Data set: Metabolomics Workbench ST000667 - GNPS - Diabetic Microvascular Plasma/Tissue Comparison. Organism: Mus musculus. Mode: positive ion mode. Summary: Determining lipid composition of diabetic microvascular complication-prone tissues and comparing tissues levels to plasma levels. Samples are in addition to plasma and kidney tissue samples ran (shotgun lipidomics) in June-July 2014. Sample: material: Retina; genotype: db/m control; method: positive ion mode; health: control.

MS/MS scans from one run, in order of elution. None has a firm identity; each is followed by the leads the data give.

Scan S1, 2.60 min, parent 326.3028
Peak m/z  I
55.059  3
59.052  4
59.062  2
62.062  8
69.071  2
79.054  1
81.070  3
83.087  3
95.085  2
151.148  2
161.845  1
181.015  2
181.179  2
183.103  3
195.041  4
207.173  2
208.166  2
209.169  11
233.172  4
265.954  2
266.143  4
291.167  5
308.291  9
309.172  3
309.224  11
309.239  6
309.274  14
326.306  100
Ion formula C20H40NO2+; adduct and structure open.

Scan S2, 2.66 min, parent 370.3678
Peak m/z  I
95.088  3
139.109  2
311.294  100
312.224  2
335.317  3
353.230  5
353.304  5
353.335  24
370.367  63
Losses from the precursor: C3H9N to 311.294. Formula candidates: C23H48NO2+ (score 0.49, explains 40%). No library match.

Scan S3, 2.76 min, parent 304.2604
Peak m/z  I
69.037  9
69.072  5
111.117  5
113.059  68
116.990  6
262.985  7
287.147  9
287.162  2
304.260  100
Ion formula C18H35NNaO+; adduct and structure open. This ion alone may not settle the call.

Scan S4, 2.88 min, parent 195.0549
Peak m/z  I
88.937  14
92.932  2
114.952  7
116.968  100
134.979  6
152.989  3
Reads as inorganic or metal-containing ion.

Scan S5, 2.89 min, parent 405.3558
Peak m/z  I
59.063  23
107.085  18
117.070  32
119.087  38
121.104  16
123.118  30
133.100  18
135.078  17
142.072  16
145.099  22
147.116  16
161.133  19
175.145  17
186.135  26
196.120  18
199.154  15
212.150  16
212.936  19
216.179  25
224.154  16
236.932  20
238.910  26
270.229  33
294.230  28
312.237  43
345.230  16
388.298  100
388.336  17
Ion formula C23H49O5+; adduct and structure open. This ion alone may not settle the call. Much of the strong signal is not assigned to this ion.

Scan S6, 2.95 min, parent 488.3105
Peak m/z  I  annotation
176.993  2
280.923  2
320.923  3
365.317  5  C20H46O3P+
427.272  14
428.010  4
443.995  5
445.266  78  C21H43NaO6P+ (loss of C2H5N)
488.311  100  precursor
Probably LPE O-18:1, C23H48NO6P, as [M+Na]+. This ion alone may not settle the call.

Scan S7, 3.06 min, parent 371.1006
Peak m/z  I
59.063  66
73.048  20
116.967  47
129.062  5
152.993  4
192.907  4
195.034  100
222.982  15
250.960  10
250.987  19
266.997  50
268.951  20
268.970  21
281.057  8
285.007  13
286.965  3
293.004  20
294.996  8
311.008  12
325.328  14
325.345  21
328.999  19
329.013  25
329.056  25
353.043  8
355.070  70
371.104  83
Reads as siloxane background ion.

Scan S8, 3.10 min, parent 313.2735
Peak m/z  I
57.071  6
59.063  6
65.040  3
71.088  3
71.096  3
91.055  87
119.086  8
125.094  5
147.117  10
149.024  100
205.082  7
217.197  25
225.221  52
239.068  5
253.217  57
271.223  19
Small ions: 91.055 C7H7+, 57.071 C4H9+. Often a marker: 91.055 (benzyl or tropylium); isomers are possible. Formula: undetermined. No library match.

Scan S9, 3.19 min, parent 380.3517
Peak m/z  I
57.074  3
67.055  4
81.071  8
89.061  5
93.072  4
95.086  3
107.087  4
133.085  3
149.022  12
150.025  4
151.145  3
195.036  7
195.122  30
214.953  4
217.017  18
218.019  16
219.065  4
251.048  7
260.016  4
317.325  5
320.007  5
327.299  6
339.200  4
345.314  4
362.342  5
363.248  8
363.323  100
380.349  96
Best ion formula, uncertain: C24H46NO2+.

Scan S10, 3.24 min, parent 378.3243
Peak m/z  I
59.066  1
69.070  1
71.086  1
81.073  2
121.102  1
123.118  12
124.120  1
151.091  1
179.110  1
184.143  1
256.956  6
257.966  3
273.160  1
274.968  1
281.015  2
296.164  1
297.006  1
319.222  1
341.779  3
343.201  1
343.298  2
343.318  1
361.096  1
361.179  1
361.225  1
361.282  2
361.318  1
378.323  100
Small ions: 71.086 C5H11+, 69.070 C5H9+. Formula: undetermined. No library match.

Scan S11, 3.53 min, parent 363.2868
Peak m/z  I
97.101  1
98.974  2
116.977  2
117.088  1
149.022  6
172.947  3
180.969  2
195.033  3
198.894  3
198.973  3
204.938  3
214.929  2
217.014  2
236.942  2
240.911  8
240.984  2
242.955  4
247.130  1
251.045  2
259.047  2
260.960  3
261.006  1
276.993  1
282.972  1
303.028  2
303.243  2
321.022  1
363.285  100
Best ion formula, uncertain: C21H40NaO3+. This ion alone may not settle the call.

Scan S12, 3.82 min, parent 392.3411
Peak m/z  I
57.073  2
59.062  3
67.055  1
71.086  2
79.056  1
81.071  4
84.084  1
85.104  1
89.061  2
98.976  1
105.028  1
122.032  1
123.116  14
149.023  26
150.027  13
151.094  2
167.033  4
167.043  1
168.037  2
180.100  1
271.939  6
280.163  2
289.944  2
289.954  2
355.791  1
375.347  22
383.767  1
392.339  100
Small ions: 71.086 C5H11+, 59.062 C2H7N2+. Formula: undetermined. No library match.

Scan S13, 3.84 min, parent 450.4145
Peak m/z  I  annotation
59.063  6
71.088  3
89.061  12
133.085  5
151.097  11  C6H15O4+
285.278  3
329.306  6
347.316  100  C20H43O4+
433.387  28  C25H53O5+ (loss of NH3)
450.414  27  precursor
Best ion formula, uncertain: C25H56NO5+.

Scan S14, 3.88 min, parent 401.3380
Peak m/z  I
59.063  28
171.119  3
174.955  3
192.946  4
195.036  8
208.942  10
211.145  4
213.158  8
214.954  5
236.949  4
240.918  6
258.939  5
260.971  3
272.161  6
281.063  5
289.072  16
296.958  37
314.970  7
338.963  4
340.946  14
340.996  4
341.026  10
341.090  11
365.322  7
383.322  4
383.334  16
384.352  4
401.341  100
Ion formula C27H45O2+; adduct and structure open. A better scan would help confirm this.

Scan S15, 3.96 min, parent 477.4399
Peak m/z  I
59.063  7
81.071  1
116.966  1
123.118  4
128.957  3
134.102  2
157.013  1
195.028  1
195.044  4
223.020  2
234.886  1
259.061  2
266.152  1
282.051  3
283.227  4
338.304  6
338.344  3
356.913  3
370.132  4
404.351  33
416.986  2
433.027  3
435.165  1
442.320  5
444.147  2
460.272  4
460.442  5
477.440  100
Formula candidates: C30H57N2O2+ (score 0.24, explains 38%). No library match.

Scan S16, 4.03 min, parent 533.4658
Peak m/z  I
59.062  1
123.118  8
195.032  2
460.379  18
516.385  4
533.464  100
Formula candidates: C33H61N2O3+ (score 0.60, explains 76%). The first would be C33H60N2O3 as [M+H]+. Under C33H61N2O3+: assigned ions: 460.379 C29H50NO3+, 123.118 C9H15+. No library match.

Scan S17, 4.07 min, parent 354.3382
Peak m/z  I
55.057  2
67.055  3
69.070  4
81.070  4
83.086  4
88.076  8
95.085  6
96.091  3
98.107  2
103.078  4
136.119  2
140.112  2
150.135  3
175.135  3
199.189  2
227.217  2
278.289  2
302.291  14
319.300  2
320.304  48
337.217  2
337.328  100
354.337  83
Small ions: 95.085 C7H11+, 88.076 C4H10NO+. Formula: undetermined. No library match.

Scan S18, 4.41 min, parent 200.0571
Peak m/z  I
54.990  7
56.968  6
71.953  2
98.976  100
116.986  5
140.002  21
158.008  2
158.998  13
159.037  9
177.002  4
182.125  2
Probably not a sample metabolite as such: calcium adduct ion, CaC7H14NO3+.

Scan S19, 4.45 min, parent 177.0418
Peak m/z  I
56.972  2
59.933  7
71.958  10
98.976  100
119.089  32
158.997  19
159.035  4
Reads as metal adduct ion.
